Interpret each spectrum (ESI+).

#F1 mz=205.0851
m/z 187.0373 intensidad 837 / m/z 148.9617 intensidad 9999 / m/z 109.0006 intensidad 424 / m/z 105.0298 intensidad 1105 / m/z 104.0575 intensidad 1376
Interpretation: Composition C12H13O3+; not identified further. This scan alone may not settle the call. Some main peaks are unassigned, so the spectrum may be mixed. Elutes at 28.7 min.

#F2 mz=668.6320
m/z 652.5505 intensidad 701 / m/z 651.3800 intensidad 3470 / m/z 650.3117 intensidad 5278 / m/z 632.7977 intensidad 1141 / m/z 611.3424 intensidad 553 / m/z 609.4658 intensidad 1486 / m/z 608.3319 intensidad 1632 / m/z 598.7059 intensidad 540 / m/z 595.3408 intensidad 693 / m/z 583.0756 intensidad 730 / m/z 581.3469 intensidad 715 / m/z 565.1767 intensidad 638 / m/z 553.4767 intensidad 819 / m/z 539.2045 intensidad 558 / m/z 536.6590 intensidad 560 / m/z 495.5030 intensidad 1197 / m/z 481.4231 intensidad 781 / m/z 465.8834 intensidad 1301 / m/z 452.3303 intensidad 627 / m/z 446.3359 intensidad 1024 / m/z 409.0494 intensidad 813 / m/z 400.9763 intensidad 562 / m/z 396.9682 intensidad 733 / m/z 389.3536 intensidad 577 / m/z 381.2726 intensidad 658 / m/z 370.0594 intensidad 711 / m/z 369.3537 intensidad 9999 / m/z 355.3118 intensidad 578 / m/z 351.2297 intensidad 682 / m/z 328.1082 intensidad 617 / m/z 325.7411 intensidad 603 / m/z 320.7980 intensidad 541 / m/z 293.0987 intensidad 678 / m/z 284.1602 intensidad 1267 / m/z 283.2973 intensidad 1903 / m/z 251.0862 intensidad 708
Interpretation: Ion formula probably C45H82NO2+. Elutes at 29.0 min.

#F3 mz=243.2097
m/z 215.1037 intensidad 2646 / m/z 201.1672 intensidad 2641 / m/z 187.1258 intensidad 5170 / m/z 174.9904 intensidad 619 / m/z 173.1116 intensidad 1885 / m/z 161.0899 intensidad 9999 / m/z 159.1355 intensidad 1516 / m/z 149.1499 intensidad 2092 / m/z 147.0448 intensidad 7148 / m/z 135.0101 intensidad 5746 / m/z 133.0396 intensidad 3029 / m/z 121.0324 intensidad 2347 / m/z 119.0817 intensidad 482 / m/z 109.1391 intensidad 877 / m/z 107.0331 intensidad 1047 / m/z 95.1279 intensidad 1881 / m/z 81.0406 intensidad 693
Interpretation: Composition C18H27+; not identified further. This scan alone may not settle the call. Some main peaks are unassigned, so the spectrum may be mixed. Elutes at 29.0 min.

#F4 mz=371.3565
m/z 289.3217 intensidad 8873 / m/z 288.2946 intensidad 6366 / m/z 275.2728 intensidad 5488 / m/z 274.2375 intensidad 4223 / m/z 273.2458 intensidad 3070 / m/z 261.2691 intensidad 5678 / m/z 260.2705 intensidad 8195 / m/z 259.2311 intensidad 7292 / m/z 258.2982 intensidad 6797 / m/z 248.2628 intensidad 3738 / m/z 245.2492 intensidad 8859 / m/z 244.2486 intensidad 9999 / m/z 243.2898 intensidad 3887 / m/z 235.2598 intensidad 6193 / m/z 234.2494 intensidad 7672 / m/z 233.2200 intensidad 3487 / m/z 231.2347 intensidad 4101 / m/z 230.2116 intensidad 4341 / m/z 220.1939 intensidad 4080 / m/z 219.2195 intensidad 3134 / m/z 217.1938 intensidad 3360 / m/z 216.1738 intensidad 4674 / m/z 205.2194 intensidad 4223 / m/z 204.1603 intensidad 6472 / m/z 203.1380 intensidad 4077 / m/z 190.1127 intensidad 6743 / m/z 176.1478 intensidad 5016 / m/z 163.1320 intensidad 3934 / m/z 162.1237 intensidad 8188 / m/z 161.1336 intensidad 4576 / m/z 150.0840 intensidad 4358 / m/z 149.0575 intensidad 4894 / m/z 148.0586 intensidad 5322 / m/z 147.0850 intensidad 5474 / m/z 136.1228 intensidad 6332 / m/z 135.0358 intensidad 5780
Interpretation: By mass alone: 163.1320 C8H19O3+, 162.1237 C6H16N3O2+. No formula scored well. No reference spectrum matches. Elutes at 29.0 min.

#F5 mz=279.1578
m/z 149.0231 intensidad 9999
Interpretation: Likely formula C16H22O4 ([M+H]+, ion C16H23O4+). Class: Benzene and substituted derivatives. (p = 0.81). Elutes at 29.3 min.
Assigned peaks: 149.0231 C8H5O3+
Ranked candidates for C16H22O4 [M+H]+: Dibutyl phthalate, CCCCOC(=O)c1ccccc1C(=O)OCCCC: 0.30; Diisobutyl phthalate, CC(C)COC(=O)c1ccccc1C(=O)OCC(C)C: 0.06; Octyl hydrogen phthalate, CCCCCCCCOC(=O)c1ccccc1C(=O)O: 0.06; not listed: 0.58

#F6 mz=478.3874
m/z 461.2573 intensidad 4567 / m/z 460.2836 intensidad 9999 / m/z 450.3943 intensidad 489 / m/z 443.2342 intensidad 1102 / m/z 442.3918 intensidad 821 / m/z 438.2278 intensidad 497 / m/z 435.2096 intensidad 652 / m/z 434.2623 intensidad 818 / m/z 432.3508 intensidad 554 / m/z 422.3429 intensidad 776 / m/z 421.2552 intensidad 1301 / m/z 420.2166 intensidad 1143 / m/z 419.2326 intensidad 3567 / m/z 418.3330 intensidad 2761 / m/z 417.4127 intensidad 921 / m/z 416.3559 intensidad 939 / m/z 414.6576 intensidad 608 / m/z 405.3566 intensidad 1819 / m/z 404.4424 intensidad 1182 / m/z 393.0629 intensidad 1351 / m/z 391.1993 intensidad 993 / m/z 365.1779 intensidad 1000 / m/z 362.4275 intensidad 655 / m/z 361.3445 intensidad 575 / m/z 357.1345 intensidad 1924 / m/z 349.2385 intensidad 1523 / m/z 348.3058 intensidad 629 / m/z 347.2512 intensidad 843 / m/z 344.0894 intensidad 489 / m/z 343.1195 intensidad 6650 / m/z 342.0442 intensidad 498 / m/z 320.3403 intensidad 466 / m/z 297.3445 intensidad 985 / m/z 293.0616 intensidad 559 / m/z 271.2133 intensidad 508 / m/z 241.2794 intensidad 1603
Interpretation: Ion formula probably C29H52NO4+. Some main peaks are unassigned, so the spectrum may be mixed. Elutes at 29.6 min.

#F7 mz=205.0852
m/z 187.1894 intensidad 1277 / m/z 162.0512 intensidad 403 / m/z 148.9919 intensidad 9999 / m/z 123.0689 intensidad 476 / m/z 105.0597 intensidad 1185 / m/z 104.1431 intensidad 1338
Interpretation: Ion formula probably C12H13O3+. This scan alone may not settle the call. Some main peaks are unassigned, so the spectrum may be mixed. Elutes at 29.8 min.

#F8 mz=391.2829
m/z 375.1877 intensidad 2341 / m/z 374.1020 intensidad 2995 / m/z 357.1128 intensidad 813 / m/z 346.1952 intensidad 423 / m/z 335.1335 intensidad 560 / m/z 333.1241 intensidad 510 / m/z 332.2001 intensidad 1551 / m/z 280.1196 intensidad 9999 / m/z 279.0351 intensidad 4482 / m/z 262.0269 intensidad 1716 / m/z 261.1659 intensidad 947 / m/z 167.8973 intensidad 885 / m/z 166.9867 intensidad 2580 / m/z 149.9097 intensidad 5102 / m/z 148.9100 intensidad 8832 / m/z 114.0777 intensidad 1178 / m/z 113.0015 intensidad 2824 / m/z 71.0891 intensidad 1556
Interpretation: Ion formula probably C24H39O4+. Some main peaks are unassigned, so the spectrum may be mixed. Elutes at 29.9 min.

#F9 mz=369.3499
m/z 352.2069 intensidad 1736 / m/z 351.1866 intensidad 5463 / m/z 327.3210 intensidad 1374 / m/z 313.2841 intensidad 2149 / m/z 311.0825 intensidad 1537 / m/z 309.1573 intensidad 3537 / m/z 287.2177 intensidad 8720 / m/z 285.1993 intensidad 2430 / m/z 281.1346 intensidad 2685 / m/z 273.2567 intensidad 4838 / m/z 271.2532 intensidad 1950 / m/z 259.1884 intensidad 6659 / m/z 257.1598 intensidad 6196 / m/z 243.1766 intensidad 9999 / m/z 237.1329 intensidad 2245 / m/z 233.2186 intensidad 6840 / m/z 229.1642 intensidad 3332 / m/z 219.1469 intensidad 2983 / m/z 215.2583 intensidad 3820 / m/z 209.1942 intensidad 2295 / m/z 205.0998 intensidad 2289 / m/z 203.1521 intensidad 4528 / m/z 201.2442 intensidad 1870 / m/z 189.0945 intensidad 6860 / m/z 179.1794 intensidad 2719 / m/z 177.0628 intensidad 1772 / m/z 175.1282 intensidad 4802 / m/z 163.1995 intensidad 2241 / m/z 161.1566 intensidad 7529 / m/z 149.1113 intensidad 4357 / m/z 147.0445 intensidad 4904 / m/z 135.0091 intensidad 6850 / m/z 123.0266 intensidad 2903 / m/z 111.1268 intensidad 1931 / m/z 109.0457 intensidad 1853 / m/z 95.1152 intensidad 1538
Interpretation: Composition C27H45+; not identified further. This scan alone may not settle the call. Some main peaks are unassigned, so the spectrum may be mixed. Elutes at 29.9 min.

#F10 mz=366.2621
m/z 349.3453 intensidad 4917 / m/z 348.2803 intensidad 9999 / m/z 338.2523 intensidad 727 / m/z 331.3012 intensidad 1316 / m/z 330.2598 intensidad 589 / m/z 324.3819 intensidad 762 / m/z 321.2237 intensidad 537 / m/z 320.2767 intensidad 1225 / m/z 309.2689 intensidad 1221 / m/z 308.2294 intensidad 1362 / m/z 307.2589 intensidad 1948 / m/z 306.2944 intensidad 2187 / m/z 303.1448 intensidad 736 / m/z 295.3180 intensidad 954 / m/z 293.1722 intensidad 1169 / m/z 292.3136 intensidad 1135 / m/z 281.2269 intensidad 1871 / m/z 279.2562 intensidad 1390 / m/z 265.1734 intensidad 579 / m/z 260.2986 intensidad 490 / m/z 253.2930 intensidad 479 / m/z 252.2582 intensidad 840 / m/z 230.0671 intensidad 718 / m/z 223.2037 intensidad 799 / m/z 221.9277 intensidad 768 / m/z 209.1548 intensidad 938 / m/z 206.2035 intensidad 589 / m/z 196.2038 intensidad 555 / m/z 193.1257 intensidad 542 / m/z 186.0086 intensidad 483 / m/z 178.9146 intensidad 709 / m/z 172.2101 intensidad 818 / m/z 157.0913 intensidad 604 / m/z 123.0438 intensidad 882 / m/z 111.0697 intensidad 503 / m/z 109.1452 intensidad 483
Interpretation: Ion formula probably C21H36NO4+. This scan alone may not settle the call. Some main peaks are unassigned, so the spectrum may be mixed. Elutes at 30.3 min.

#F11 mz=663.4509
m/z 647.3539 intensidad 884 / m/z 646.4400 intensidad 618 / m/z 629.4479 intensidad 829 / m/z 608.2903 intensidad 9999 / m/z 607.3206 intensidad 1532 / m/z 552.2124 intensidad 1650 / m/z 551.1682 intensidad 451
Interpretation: Composition C42H64O4P+; not identified further. This scan alone may not settle the call. Some main peaks are unassigned, so the spectrum may be mixed. Elutes at 30.8 min.

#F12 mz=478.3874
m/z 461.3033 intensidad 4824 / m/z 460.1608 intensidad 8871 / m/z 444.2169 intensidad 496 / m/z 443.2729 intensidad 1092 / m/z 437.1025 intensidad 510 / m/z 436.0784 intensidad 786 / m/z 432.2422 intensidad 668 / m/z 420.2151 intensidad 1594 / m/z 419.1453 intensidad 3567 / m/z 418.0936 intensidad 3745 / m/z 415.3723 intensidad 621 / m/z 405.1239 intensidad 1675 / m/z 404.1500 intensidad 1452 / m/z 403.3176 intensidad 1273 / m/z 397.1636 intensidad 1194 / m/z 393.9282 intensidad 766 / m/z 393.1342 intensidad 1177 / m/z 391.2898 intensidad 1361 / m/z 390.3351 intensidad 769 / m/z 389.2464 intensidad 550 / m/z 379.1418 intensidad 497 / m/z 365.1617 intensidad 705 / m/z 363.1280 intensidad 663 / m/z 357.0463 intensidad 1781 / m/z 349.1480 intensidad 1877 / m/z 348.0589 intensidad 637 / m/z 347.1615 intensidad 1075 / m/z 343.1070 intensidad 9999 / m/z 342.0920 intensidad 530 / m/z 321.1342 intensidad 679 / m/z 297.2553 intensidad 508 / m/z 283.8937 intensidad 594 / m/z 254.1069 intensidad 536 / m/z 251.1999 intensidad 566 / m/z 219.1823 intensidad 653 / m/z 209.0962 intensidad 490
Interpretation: Ion formula probably C29H52NO4+. This scan alone may not settle the call. Some main peaks are unassigned, so the spectrum may be mixed. Elutes at 30.9 min.

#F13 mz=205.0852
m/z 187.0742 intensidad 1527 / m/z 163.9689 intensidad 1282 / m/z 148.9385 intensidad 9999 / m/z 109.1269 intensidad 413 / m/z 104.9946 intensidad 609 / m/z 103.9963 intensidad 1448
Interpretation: Ion formula probably C12H13O3+. This scan alone may not settle the call. Some main peaks are unassigned, so the spectrum may be mixed. Elutes at 31.3 min.

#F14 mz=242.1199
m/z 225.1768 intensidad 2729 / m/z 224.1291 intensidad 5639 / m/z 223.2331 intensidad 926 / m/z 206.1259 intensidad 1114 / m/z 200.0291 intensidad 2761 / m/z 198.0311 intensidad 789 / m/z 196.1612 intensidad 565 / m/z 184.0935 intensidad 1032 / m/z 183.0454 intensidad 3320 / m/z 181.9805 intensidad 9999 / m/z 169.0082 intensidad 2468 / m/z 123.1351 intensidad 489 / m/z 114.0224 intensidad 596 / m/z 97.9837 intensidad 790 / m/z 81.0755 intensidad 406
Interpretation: Ion formula probably C12H20NO2S+. This scan alone may not settle the call. Some main peaks are unassigned, so the spectrum may be mixed. Elutes at 31.3 min.

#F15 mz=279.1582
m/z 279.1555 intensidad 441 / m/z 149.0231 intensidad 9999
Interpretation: Likely formula C16H22O4 ([M+H]+, ion C16H23O4+). Class: Benzene and substituted derivatives. (p = 0.89). Elutes at 31.5 min.
Assigned peaks: 149.0231 C8H5O3+; 279.1555 precursor
Ranked candidates for C16H22O4 [M+H]+: Dibutyl phthalate, CCCCOC(=O)c1ccccc1C(=O)OCCCC: 0.30; Diisobutyl phthalate, CC(C)COC(=O)c1ccccc1C(=O)OCC(C)C: 0.07; Octyl hydrogen phthalate, CCCCCCCCOC(=O)c1ccccc1C(=O)O: 0.07; not listed: 0.56

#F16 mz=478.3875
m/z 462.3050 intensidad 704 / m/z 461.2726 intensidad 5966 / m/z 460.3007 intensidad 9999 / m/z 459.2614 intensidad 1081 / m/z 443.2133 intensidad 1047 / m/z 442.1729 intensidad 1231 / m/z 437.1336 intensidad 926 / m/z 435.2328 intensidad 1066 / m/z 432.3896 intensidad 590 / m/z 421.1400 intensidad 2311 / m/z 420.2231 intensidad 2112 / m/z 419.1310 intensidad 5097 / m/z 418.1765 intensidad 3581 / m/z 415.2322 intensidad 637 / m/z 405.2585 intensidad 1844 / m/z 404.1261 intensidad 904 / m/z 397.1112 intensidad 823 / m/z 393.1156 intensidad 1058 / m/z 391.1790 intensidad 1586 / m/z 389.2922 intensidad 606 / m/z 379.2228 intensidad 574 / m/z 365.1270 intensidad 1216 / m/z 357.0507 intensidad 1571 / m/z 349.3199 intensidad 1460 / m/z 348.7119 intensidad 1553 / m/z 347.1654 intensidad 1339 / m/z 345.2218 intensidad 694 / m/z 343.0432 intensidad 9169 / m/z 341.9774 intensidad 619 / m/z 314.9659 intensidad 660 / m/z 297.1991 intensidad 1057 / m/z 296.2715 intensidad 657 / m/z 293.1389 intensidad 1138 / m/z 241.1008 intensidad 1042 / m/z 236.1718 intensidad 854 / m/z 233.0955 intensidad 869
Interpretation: Ion formula probably C29H52NO4+. Some main peaks are unassigned, so the spectrum may be mixed. Elutes at 31.6 min.

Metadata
Source: Homo sapiens
Mass spectrometer: LTQ Velos ETD
Clinical group: undiagnosed disease patient or family member
Material: cerebrospinal fluid
Method: lipidomics LC-MS/MS positive mode
Study: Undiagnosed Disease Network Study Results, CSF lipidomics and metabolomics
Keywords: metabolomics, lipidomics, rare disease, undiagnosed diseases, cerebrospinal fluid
